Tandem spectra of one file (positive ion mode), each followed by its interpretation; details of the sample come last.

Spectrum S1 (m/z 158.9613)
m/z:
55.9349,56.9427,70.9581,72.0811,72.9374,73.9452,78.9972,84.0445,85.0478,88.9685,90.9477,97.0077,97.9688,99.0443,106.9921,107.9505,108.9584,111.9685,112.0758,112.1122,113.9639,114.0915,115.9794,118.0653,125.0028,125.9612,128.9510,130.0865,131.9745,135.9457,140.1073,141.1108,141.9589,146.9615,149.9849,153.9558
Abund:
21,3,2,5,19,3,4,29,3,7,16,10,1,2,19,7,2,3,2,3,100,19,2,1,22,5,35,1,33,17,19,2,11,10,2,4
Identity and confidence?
Reads as inorganic or metal-containing ion. (p = 0.80). Eluted at 67 s.

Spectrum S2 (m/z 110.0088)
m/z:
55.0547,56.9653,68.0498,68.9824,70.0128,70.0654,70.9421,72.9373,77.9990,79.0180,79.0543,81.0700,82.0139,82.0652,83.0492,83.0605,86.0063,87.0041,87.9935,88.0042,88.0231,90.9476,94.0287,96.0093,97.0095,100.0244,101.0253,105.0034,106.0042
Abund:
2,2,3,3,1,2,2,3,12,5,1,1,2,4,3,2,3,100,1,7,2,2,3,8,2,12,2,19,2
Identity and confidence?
Likely magnesium adduct ion: MgC3H4NO2+. (p = 0.94). Eluted at 67 s.

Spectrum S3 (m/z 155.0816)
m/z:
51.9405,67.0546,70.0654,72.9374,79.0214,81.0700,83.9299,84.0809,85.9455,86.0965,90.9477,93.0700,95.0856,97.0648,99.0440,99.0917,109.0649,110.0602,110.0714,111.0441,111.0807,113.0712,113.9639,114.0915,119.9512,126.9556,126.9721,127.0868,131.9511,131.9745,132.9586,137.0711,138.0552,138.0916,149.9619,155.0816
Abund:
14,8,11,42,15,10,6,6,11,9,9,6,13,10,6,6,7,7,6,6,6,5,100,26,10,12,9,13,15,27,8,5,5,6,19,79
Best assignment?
Ion C7H11N2O2+, likely [M+H]+ of C7H10N2O2; structure open. Some main peaks are unassigned, so the spectrum may be mixed. Eluted at 69 s.

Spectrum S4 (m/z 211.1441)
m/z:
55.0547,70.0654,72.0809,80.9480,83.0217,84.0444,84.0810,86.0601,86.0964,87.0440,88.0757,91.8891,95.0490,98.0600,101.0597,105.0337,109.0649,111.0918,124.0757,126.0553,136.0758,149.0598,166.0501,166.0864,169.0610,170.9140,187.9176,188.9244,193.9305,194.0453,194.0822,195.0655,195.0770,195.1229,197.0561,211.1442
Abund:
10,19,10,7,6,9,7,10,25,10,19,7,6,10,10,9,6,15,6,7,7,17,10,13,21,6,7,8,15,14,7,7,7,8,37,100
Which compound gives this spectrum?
Best ion formula, uncertain: C11H19N2O2+. (p = 0.55). Eluted at 69 s.
Peak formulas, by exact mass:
55.0547 C4H7+
70.0654 C4H8N+
72.0809 C4H10N+
84.0444 C4H6NO+
84.0810 C5H10N+
86.0601 C4H8NO+
86.0964 C5H12N+
87.0440 C4H7O2+
88.0757 C4H10NO+
95.0490 C6H7O+
98.0600 C5H8NO+
101.0597 C5H9O2+
105.0337 C7H5O+
109.0649 C7H9O+
111.0918 C6H11N2+
124.0757 C7H10NO+ loss of C4H9NO
126.0553 C6H8NO2+ loss of C5H11N
136.0758 C8H10NO+ loss of C3H9NO
166.0864 C9H12NO2+ loss of C2H7N
211.1442 C11H19N2O2+ (precursor)

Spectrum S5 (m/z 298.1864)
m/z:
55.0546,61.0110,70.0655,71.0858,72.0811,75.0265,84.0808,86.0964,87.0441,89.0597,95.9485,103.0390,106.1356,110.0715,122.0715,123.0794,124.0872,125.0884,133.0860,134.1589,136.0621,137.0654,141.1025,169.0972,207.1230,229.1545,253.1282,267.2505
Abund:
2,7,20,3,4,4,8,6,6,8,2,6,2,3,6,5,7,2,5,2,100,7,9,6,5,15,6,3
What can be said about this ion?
Best ion formula, uncertain: C12H28NO7+. The call may need more than this one scan. Some main peaks are unassigned, so the spectrum may be mixed. Eluted at 69 s.

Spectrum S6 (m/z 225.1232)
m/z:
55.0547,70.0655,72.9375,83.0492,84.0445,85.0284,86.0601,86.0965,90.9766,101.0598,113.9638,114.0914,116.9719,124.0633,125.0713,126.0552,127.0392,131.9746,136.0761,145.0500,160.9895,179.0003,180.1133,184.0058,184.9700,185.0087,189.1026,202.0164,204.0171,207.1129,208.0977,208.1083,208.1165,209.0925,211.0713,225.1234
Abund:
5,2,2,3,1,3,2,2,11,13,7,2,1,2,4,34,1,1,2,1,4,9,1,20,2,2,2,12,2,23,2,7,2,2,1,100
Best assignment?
Best ion formula, uncertain: C11H17N2O3+. (p = 0.70). Eluted at 72 s.
Peak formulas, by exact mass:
55.0547 C4H7+
70.0655 C4H8N+
83.0492 C5H7O+
85.0284 C4H5O2+
86.0601 C4H8NO+
86.0965 C5H12N+
101.0598 C5H9O2+
114.0914 C6H12NO+
125.0713 C6H9N2O+
126.0552 C6H8NO2+ loss of C5H9NO
127.0392 C6H7O3+ loss of C5H10N2
136.0761 C8H10NO+ loss of C3H7NO2
189.1026 C11H13N2O+ loss of 2 H2O
207.1129 C11H15N2O2+ loss of H2O
208.0977 C11H14NO3+ loss of NH3
209.0925 C10H13N2O3+ loss of CH4
225.1234 C11H17N2O3+ (precursor)

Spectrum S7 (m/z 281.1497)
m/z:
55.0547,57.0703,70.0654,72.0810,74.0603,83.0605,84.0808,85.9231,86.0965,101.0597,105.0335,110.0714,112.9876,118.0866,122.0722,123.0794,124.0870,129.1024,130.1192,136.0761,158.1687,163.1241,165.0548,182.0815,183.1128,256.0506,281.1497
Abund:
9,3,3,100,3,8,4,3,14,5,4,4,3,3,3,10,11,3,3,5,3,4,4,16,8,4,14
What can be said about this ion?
[M+H]+ of C14H20N2O4; probably Val-Tyr, CC(C)C(N)C(=O)NC(Cc1ccc(O)cc1)C(=O)O or a near isomer. Likely class: Carboxylic acids and derivatives. (p = 0.73). Eluted at 73 s.
Peak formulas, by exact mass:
55.0547 C4H7+
72.0810 C4H10N+
83.0605 C4H7N2+
84.0808 C5H10N+
86.0965 C5H12N+
101.0597 C5H9O2+
136.0761 C8H10NO+
165.0548 C9H9O3+
182.0815 C9H12NO3+ loss of C5H9NO
183.1128 C9H15N2O2+ loss of C5H6O2
281.1497 C14H21N2O4+ (precursor)
Structure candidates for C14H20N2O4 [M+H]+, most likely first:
Val-Tyr, CC(C)C(N)C(=O)NC(Cc1ccc(O)cc1)C(=O)O: 0.73
not listed: 0.27

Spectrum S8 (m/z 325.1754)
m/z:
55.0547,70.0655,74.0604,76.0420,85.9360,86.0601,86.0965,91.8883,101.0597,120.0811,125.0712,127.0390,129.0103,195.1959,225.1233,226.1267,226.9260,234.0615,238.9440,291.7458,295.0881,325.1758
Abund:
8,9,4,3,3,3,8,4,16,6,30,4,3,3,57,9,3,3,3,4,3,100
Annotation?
Best ion formula, uncertain: C16H25N2O5+. This ion alone may not settle the call. (p = 0.59). Eluted at 75 s.
Peak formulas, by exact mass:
55.0547 C4H7+
70.0655 C4H8N+
74.0604 C3H8NO+
86.0601 C4H8NO+
86.0965 C5H12N+
101.0597 C5H9O2+
120.0811 C8H10N+
125.0712 C6H9N2O+
127.0390 C6H7O3+
225.1233 C11H17N2O3+
325.1758 C16H25N2O5+ (precursor)
